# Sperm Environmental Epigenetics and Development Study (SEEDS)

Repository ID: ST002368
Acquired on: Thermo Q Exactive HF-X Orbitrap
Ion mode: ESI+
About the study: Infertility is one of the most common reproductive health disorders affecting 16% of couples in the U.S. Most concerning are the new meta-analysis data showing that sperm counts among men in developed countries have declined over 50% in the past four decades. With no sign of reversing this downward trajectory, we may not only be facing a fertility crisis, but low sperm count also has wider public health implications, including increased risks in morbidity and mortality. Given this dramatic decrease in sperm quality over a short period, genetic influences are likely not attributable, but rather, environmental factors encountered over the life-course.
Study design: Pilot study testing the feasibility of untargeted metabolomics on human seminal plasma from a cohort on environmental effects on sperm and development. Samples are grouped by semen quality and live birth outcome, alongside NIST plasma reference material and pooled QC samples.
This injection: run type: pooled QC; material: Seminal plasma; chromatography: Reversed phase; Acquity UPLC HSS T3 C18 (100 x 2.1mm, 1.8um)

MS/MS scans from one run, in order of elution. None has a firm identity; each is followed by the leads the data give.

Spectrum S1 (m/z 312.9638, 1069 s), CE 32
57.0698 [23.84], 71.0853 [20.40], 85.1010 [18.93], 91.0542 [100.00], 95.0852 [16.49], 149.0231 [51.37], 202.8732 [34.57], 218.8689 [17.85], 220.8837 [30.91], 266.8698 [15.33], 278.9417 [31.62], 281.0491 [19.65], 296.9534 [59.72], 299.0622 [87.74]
Small ions: 95.0852 C7H11+, 91.0542 C7H7+, 85.1010 C6H13+, 71.0853 C5H11+, 57.0698 C4H9+. Commonly read as 91.0542 (benzyl or tropylium), though other structures fit. No formula scored well. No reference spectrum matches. The spectrum may be mixed.

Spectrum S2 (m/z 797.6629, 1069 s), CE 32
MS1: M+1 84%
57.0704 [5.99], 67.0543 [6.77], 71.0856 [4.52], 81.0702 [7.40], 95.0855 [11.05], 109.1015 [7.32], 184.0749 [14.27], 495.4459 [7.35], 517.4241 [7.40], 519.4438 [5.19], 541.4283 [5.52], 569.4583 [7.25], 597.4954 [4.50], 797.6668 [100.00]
Small ions: 109.1015 C8H13+, 95.0855 C7H11+, 81.0702 C6H9+, 71.0856 C5H11+, 67.0543 C5H7+, 57.0704 C4H9+. No formula scored well. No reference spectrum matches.

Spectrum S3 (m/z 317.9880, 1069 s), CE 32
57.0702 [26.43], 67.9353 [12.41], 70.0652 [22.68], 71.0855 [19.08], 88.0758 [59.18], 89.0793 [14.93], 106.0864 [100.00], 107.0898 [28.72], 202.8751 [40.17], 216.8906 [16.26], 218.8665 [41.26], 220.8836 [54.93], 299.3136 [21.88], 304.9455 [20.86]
Likely inorganic or metal-containing ion. Estimated probability 0.80. The spectrum may be mixed.

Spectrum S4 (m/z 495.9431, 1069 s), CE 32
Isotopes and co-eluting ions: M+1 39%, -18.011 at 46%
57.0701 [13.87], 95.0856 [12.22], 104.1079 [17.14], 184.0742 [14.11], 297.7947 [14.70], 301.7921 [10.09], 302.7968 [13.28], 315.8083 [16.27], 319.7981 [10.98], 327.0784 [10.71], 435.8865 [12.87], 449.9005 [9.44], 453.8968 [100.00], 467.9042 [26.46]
Likely inorganic or metal-containing ion. This scan alone may not settle the call. Estimated probability 0.78.

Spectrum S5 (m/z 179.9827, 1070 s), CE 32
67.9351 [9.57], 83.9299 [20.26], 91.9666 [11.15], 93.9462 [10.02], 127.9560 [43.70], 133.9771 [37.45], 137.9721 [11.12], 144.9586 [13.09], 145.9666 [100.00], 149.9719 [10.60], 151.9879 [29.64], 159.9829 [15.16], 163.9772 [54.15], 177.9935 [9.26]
Likely inorganic or metal-containing ion. Estimated probability 0.80. The spectrum may be mixed.

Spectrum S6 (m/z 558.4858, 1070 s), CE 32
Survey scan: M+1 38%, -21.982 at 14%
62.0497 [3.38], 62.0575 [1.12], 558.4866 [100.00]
Ion formula C34H65NNaO3+; adduct and structure open. This ion alone may not settle the call.

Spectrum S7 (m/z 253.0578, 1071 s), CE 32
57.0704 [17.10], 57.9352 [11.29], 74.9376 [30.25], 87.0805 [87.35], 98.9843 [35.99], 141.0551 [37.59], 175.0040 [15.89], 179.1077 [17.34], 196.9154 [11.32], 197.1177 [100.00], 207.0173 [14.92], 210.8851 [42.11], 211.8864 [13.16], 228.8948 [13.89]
Small ions: 141.0551 C7H9O3+, 87.0805 C5H11O+, 57.0704 C4H9+. No formula scored well. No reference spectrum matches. The spectrum may be mixed.

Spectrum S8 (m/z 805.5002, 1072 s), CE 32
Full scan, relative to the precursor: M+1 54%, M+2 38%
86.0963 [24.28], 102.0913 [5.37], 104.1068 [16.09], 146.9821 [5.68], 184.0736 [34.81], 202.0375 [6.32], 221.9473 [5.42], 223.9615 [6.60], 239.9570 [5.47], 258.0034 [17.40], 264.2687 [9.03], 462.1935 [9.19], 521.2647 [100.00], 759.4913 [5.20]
Small ions: 104.1068 C5H14NO+, 102.0913 C5H12NO+, 86.0963 C5H12N+. Commonly read as 104.1068 (choline), though other structures fit. No formula scored well. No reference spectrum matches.
